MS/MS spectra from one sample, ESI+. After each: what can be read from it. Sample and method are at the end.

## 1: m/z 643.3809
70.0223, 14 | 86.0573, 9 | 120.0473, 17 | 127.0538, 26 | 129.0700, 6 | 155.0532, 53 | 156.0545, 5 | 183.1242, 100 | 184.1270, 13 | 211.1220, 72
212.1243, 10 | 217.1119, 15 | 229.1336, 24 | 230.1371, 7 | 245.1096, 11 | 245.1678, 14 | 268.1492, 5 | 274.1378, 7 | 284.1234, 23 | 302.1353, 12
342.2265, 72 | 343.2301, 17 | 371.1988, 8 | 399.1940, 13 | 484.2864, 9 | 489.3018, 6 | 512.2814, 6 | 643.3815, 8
By mass alone: 127.0538 C10H7+. No confident formula. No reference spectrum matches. tR 3.4 min.

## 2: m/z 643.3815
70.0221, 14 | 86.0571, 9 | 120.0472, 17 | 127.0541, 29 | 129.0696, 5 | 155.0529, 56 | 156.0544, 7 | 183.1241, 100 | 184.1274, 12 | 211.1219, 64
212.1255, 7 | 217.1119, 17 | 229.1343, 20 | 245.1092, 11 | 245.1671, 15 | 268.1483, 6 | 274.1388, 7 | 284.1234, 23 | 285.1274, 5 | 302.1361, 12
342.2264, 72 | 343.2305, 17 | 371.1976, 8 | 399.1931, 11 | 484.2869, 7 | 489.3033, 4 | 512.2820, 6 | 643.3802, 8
By mass alone: 127.0541 C10H7+. No confident formula. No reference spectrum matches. tR 3.4 min.

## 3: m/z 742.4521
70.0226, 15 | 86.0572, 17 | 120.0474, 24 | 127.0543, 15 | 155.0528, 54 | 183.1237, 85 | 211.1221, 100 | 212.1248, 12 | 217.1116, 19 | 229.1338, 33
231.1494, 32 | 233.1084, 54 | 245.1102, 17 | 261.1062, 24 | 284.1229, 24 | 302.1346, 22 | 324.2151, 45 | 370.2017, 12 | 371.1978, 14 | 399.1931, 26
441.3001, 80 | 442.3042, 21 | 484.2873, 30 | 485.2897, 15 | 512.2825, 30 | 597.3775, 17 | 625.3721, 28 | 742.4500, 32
By mass alone: 127.0543 C10H7+. No confident formula. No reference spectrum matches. tR 3.5 min.

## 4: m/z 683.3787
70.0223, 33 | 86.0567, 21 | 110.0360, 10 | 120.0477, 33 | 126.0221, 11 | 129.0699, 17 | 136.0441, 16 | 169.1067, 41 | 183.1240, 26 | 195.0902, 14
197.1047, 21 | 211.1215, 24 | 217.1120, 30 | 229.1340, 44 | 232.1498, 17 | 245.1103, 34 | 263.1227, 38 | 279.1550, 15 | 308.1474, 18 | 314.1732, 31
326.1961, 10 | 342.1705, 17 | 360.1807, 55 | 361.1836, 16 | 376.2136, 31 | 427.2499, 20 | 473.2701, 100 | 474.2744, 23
No confident formula. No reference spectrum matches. tR 3.5 min.

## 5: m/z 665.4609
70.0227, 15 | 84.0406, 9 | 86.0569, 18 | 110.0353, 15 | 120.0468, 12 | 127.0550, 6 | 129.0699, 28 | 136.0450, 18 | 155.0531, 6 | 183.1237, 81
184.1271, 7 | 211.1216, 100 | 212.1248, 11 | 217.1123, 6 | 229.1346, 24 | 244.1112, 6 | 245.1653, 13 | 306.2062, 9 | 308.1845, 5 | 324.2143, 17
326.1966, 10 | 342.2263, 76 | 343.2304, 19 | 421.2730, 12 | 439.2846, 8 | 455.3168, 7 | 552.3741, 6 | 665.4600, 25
By mass alone: 127.0550 C10H7+. No confident formula. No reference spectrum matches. tR 3.6 min.

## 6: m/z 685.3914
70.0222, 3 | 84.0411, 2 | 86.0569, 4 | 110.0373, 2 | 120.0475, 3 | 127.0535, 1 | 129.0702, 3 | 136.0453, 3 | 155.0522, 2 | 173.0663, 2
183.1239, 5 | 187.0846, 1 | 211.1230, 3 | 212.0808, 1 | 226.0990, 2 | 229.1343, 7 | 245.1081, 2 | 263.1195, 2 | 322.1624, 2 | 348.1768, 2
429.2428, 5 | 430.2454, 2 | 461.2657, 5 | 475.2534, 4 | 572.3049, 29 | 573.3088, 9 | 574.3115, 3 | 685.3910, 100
By mass alone: 127.0535 C10H7+. No confident formula. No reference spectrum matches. tR 3.7 min.

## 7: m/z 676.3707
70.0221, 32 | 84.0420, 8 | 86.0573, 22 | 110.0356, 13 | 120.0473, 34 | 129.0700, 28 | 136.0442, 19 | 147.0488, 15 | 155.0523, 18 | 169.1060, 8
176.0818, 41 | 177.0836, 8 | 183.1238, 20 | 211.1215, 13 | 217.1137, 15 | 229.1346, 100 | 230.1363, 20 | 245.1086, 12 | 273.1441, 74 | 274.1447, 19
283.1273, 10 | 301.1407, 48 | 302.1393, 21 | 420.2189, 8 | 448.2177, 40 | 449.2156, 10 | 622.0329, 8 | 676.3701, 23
No confident formula. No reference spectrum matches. tR 3.7 min.

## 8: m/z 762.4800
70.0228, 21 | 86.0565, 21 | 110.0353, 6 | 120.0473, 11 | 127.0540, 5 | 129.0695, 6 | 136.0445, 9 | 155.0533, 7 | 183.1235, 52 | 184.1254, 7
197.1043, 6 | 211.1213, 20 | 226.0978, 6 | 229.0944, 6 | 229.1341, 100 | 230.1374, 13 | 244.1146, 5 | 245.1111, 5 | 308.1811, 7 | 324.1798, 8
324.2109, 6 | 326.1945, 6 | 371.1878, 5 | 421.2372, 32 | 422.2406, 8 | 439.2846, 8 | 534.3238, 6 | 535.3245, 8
By mass alone: 127.0540 C10H7+. No confident formula. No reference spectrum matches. tR 3.8 min.

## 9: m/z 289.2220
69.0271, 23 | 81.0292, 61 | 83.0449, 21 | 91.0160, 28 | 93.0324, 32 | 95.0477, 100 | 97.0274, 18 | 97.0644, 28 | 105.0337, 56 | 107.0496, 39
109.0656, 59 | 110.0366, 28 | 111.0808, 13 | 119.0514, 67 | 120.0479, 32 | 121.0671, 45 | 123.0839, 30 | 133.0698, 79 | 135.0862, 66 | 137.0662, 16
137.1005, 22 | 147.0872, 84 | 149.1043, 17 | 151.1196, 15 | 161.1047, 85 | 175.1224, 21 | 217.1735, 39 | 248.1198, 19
No confident formula. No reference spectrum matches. tR 3.9 min.

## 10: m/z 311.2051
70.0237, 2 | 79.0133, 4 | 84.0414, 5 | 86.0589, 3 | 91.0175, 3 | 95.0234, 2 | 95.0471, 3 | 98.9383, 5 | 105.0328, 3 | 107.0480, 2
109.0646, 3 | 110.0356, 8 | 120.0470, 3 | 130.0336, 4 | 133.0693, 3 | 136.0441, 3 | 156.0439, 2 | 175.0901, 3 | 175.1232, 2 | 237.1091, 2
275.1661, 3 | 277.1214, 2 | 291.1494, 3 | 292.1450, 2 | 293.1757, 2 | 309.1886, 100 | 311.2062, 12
Ranked ion formulas (unconfirmed): C18H31O2S+ (40% of fragment height). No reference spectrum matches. tR 3.9 min.

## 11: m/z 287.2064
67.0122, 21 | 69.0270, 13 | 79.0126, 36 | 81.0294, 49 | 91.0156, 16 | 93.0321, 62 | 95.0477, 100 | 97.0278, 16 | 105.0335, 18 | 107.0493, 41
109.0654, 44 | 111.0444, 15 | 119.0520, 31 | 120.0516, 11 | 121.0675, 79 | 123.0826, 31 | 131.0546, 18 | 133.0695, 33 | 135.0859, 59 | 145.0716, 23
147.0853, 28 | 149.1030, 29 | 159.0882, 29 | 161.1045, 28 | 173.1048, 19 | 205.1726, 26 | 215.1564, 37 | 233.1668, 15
No confident formula. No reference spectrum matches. tR 4.0 min.

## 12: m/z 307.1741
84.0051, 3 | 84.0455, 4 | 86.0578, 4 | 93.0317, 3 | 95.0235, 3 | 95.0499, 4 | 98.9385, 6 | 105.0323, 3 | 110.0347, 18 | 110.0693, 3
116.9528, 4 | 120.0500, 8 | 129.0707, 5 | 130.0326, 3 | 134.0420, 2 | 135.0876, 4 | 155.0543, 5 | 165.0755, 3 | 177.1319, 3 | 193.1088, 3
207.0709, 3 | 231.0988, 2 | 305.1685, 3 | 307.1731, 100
By mass alone: 110.0347 C4H4N3O+, 95.0499 C6H7O+, 95.0235 C4H3N2O+. No confident formula. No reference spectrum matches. tR 4.1 min.

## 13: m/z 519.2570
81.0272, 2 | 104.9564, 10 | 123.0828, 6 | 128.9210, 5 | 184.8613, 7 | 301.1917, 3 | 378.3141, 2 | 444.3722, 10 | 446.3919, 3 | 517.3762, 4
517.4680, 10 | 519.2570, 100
Tentative composition C27H34F3N4O3+. A better scan would help confirm this. tR 6.2 min.

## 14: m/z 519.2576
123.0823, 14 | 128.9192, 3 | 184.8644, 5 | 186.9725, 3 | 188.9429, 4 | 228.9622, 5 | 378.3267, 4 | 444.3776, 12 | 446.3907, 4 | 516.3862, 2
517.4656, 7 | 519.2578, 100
Tentative composition C27H34F3N4O3+. A better scan would help confirm this. tR 6.3 min.

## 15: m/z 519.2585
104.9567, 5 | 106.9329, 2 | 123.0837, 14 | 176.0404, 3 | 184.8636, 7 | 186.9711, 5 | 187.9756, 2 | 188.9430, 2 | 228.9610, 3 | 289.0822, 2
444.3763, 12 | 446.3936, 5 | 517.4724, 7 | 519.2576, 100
Tentative composition C27H34F3N4O3+. A better scan would help confirm this. tR 6.4 min.

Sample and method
Organism: Paenibacillus
Mass spectrometer: impact HD
Preparation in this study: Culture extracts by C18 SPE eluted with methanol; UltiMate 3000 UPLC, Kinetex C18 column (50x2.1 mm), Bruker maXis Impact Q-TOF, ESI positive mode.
Time: 96 h
Material: bacterial culture extract
Medium: Nutrient Broth
Data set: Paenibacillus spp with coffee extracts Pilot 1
